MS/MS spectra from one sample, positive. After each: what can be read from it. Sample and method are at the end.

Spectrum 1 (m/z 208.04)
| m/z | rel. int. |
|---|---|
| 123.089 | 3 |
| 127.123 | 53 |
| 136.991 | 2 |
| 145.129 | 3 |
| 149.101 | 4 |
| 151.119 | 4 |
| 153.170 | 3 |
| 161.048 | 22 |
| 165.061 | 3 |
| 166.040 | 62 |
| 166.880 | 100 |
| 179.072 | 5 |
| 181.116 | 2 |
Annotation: Likely inorganic or metal-containing ion. A better scan would help confirm this. (p = 0.73). Retention time: 1205 s.

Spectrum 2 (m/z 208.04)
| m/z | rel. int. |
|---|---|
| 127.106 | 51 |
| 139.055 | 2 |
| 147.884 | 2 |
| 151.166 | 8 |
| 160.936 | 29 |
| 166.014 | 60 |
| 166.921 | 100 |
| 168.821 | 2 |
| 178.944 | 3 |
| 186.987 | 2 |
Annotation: Likely inorganic or metal-containing ion. A better scan would help confirm this. (p = 0.78). Retention time: 1207 s.

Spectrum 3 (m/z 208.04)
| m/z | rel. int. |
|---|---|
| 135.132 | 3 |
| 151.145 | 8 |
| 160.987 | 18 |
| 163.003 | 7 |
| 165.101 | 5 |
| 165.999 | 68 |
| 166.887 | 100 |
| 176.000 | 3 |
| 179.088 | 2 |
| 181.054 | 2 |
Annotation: Likely inorganic or metal-containing ion. A better scan would help confirm this. (p = 0.74). Retention time: 1208 s.

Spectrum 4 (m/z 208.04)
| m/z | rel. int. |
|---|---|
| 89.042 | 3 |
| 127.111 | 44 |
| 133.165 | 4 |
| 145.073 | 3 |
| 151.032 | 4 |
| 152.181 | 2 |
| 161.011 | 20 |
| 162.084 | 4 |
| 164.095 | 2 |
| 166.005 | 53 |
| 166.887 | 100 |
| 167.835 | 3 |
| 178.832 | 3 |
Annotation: Likely inorganic or metal-containing ion. A better scan would help confirm this. (p = 0.78). Retention time: 1209 s.

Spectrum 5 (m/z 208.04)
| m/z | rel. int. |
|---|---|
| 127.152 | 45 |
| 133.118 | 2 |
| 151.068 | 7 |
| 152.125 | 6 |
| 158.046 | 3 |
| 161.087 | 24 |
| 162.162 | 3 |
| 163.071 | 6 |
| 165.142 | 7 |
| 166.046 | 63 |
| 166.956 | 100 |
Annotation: Likely inorganic or metal-containing ion. A better scan would help confirm this. (p = 0.75). Retention time: 1210 s.

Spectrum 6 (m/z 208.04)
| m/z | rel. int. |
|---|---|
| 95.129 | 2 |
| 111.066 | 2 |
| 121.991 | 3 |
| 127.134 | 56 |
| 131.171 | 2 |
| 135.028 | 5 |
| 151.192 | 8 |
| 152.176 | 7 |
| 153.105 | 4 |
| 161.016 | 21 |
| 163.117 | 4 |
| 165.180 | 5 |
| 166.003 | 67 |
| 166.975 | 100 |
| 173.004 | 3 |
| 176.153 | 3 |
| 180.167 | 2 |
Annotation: Likely inorganic or metal-containing ion. A better scan would help confirm this. (p = 0.75). Retention time: 1211 s.

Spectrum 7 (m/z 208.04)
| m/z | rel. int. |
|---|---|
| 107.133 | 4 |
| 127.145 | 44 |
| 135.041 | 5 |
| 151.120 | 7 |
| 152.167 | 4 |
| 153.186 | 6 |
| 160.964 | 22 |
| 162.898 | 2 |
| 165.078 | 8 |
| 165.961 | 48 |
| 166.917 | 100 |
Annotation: Likely inorganic or metal-containing ion. A better scan would help confirm this. (p = 0.75). Retention time: 1212 s.

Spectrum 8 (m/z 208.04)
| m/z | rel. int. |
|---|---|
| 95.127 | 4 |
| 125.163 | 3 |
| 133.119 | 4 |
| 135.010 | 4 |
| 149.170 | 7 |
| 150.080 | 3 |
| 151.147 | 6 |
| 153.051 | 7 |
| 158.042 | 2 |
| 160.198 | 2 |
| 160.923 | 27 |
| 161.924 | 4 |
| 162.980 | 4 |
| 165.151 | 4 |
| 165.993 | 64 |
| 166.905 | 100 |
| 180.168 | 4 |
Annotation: Likely inorganic or metal-containing ion. A better scan would help confirm this. (p = 0.73). Retention time: 1214 s.

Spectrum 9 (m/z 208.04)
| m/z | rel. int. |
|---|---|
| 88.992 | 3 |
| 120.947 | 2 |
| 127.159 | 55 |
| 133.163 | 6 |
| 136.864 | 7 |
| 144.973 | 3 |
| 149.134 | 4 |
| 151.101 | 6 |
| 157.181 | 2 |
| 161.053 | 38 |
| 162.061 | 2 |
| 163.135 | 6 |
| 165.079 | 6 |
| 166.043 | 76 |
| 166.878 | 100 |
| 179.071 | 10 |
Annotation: Likely inorganic or metal-containing ion. A better scan would help confirm this. (p = 0.74). Retention time: 1215 s.

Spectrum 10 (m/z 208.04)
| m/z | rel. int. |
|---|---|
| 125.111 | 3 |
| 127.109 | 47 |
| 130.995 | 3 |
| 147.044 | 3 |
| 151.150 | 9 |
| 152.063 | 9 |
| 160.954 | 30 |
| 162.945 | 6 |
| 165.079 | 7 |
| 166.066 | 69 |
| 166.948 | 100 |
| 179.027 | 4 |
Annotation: Likely inorganic or metal-containing ion. A better scan would help confirm this. (p = 0.78). Retention time: 1217 s.

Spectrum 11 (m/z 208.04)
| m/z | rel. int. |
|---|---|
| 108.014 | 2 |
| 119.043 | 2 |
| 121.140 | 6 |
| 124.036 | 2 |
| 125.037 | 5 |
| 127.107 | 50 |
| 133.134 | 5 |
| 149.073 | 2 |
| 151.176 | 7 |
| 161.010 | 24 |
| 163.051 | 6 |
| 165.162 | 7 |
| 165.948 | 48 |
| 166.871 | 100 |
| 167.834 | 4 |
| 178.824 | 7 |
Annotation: Likely inorganic or metal-containing ion. A better scan would help confirm this. (p = 0.75). Retention time: 1218 s.

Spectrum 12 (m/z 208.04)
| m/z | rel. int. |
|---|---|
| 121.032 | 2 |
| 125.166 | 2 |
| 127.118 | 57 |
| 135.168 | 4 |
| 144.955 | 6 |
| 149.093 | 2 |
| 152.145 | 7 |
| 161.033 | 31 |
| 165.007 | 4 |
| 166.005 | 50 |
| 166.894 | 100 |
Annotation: Likely inorganic or metal-containing ion. A better scan would help confirm this. (p = 0.75). Retention time: 1219 s.

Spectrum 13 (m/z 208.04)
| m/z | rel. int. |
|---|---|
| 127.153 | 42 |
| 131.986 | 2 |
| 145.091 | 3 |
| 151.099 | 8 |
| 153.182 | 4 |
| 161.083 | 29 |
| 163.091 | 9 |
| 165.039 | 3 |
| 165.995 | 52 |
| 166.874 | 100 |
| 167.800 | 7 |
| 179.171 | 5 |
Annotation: Likely inorganic or metal-containing ion. A better scan would help confirm this. (p = 0.75). Retention time: 1220 s.

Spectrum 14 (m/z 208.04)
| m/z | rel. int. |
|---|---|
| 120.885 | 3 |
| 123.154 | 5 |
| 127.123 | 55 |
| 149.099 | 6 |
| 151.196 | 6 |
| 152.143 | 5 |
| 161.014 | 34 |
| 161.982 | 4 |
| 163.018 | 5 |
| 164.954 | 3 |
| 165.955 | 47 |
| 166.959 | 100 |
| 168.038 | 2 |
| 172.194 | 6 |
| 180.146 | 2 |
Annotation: Likely inorganic or metal-containing ion. A better scan would help confirm this. (p = 0.78). Retention time: 1222 s.

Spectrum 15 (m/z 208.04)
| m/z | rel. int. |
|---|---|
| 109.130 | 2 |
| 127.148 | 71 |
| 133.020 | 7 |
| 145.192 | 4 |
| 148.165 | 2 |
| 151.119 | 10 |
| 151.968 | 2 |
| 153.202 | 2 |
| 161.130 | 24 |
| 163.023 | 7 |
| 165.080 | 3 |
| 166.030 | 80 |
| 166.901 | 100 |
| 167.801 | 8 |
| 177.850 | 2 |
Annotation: Likely inorganic or metal-containing ion. A better scan would help confirm this. (p = 0.78). Retention time: 1224 s.

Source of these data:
Sample origin: Thalassiosira pseudonana
MS platform: Thermo Scientific LTQ FT Ultra
Preparation in this study: Extracts reconstituted in 90:10 water:acetonitrile; reverse-phase Synergi Fusion-RP column; LTQ FT Ultra, ESI positive, m/z 100-1000.
Method: reverse phase LC, LTQ FT Ultra, ESI positive
Extract: 90:10 water:acetonitrile
Data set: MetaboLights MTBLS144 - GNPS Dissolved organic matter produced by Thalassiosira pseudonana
